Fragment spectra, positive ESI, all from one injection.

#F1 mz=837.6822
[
654.616   0.12
778.608   0.23 [C44H86NNaO6P+ (loss of C3H9N)]
837.681   1.00 [C47H95N2NaO6P+ (precursor)]
]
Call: Probably SM 42:1;O2, C47H95N2O6P, as [M+Na]+. (p = 0.83). tR 492 s.

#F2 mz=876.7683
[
184.072   0.12 [C9H12O4+•]
559.472   0.14 [C36H63O4+]
563.498   0.22
585.479   0.12
585.504   0.07
599.497   0.15
603.446   0.10
823.717   0.14 [C54H95O5+ (loss of 2 H2O + NH3)]
841.729   1.00 [C54H97O6+ (loss of H2O + NH3)]
859.714   0.10
]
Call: Ion formula probably C54H102NO7+. tR 549 s.

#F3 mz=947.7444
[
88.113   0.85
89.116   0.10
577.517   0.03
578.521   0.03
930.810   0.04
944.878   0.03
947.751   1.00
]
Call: Ion formula C59H104KO6+; adduct and structure open. This ion alone may not settle the call. tR 631 s.

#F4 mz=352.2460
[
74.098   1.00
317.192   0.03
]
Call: Ion formula C20H34NO4+; adduct and structure open. This scan alone may not settle the call. tR 662 s.

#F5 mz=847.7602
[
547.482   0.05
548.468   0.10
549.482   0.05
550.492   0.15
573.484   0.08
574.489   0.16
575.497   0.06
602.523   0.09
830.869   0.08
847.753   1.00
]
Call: Ion formula probably C53H100NO6+. The selected precursor is its M+1 isotope peak. tR 681 s.

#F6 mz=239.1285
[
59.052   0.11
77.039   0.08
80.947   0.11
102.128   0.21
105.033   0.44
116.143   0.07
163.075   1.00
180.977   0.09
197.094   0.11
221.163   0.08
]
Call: By mass alone: 102.128 C6H16N+, 77.039 C6H5+. No confident formula. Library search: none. tR 735 s.

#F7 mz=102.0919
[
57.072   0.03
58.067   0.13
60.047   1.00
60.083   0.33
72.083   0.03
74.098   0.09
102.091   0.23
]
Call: Ion formula probably C5H12NO+. Much of the strong signal is not assigned to this ion. tR 742 s.

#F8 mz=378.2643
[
83.086   0.11 [C6H11+]
100.112   1.00 [C6H14N+]
149.018   0.10
256.964   0.10
257.935   0.07
257.959   0.10
317.961   0.07
325.218   0.08
343.235   0.16
378.263   0.99 [C22H36NO4+ (precursor)]
]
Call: Ion formula probably C22H36NO4+. (p = 0.82). tR 749 s.

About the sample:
Run details: run type: pooled QC; method: reversed-phase LC-MS QTOF positive mode
Data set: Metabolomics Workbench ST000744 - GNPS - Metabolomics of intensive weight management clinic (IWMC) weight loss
